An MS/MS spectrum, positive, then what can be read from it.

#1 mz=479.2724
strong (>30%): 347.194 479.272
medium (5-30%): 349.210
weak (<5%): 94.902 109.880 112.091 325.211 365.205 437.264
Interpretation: Tentative composition C23H40N2NaO7+. This scan alone may not settle the call. Estimated probability 0.73. It comes off at 7.4 min.
Peak formulas, by exact mass: 325.211 C17H29N2O4+ | 347.194 C17H28N2NaO4+ | 349.210 C17H30N2NaO4+ | 365.205 C17H30N2NaO5+ | 437.264 C23H37N2O6+ | 479.272 precursor

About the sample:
Organism listed for the study: Mammalia
Acquired on: Q Exactive
Study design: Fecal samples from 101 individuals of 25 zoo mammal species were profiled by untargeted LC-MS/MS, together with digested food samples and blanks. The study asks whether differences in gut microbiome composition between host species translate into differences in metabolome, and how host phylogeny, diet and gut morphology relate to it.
Extract: 50% methanol
Method: LC-MS/MS, Q Exactive, DDA
Material: in vitro digested food
Data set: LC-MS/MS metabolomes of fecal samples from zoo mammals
